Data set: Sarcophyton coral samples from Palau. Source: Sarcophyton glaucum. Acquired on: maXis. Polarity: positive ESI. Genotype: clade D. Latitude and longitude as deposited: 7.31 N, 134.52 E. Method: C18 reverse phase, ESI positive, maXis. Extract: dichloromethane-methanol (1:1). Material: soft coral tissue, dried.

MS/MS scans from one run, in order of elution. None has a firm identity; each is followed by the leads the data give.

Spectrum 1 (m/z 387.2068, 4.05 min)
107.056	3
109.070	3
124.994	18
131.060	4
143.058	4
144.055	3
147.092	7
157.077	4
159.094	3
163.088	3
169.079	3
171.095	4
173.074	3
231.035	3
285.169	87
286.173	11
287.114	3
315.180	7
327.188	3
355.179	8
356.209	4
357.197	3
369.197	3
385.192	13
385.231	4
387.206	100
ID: Candidate ion formulas, none certain: C17H31N4O4S+, score 0.11. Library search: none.

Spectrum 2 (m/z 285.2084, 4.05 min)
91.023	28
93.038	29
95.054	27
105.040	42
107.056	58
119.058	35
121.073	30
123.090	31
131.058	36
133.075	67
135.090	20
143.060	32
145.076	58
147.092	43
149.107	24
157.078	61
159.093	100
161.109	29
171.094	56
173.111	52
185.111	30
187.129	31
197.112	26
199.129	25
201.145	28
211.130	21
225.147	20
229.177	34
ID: By mass alone: 149.107 C9H13N2+. No formula scored well. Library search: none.

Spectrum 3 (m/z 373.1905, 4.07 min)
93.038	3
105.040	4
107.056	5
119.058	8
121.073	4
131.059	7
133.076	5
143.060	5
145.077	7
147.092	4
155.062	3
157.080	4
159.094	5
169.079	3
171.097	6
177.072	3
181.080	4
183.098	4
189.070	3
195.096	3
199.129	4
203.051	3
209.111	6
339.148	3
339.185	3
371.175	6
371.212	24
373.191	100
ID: By mass alone: 143.060 C9H7N2+, 133.076 C8H9N2+. No formula scored well. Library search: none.

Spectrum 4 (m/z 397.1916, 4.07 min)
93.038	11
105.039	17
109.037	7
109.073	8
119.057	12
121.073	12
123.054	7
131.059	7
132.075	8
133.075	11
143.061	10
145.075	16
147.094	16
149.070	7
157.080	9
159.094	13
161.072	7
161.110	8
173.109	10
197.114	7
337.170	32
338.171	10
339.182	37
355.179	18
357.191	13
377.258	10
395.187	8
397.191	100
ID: Neutral losses: C2H2O to 355.179, C2H4O2 to 337.170. No formula scored well. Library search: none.

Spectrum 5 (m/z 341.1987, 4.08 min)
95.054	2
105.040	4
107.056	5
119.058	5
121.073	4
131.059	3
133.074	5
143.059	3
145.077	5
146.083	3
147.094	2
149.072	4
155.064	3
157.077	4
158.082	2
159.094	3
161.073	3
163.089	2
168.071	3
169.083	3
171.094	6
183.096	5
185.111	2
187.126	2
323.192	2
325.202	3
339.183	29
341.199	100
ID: No formula scored well. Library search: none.

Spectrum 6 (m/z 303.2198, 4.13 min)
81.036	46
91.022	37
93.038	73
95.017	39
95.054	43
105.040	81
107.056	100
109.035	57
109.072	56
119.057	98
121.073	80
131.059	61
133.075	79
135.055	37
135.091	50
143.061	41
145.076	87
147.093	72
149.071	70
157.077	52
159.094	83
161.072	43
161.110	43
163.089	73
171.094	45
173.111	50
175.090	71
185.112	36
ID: By mass alone: 143.061 C9H7N2+. No formula scored well. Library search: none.

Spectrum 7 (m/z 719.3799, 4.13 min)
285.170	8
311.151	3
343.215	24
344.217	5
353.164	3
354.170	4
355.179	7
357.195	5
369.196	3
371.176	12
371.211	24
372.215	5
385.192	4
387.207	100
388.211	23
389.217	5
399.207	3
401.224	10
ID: Candidate ion formulas, none certain: C34H59N2O12S+, score 0.20. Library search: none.

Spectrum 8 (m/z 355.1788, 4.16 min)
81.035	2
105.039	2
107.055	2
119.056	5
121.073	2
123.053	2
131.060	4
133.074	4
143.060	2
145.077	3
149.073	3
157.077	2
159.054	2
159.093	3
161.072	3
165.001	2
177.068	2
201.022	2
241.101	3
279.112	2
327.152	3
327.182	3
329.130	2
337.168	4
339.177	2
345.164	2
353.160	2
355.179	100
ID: Neutral losses: H2O to 337.168. By mass alone: 143.060 C9H7N2+. No formula scored well. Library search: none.

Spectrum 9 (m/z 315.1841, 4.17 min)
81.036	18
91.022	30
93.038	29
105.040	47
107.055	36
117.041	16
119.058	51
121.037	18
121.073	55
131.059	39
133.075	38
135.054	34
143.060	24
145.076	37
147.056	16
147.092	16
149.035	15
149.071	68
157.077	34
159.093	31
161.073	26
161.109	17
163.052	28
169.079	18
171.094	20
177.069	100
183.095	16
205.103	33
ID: By mass alone: 143.060 C9H7N2+. No formula scored well. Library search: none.

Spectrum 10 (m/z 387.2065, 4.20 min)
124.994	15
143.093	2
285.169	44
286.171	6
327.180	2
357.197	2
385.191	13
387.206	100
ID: Candidate ion formulas, none certain: C17H31N4O4S+, score 0.09. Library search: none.

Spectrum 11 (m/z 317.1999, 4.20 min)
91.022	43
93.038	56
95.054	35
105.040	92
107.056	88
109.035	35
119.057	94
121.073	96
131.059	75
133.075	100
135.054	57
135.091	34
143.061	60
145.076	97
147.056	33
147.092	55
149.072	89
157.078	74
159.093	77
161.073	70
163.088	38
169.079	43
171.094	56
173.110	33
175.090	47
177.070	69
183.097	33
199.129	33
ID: By mass alone: 143.061 C9H7N2+. No formula scored well. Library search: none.

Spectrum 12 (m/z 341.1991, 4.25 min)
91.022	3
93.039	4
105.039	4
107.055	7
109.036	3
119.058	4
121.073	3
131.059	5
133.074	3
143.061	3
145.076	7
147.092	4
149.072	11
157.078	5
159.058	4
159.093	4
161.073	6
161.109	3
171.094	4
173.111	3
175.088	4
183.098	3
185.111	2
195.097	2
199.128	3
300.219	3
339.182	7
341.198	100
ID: No formula scored well. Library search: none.

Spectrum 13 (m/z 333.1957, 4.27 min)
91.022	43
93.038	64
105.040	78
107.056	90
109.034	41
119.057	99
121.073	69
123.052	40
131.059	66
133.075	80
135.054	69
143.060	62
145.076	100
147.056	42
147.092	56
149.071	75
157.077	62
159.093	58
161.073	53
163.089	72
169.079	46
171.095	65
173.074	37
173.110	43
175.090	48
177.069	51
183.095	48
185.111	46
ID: By mass alone: 143.060 C9H7N2+. No formula scored well. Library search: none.

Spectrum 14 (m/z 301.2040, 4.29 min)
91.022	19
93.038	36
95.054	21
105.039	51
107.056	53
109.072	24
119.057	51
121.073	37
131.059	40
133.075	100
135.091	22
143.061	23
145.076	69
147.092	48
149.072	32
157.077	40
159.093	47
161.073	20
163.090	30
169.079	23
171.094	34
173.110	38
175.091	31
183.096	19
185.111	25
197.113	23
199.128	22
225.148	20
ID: By mass alone: 143.061 C9H7N2+. No formula scored well. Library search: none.

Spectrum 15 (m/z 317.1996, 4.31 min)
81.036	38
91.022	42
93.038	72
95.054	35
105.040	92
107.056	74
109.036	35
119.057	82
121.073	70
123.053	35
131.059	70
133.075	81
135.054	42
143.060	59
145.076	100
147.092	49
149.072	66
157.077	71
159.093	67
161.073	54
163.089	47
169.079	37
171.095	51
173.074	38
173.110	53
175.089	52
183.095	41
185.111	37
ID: By mass alone: 143.060 C9H7N2+. No formula scored well. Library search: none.

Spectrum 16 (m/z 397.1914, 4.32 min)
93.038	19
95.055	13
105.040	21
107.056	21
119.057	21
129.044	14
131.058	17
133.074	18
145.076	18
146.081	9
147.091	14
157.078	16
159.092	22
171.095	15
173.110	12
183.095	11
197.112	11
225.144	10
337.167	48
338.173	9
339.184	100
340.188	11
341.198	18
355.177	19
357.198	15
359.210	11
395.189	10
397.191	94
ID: No formula scored well. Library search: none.

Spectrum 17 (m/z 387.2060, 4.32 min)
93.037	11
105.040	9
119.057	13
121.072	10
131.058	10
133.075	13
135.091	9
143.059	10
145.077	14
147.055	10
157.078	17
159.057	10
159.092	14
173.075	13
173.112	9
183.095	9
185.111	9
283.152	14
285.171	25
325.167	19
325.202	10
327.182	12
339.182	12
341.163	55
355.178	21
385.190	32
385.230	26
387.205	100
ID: Neutral losses: C2H6O to 341.163. No formula scored well. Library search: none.

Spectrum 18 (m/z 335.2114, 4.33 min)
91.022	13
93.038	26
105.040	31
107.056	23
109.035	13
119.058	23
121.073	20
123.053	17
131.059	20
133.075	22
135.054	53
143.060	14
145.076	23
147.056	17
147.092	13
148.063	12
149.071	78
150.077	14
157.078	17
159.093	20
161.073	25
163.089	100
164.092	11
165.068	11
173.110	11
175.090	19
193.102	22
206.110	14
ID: By mass alone: 143.060 C9H7N2+. No formula scored well. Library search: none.

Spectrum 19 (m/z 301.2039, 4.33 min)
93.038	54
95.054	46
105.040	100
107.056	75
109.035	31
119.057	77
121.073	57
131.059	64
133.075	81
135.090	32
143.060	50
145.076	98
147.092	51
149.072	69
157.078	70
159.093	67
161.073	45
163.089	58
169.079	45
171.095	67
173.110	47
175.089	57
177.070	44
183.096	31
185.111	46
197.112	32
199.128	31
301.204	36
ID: No formula scored well. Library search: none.
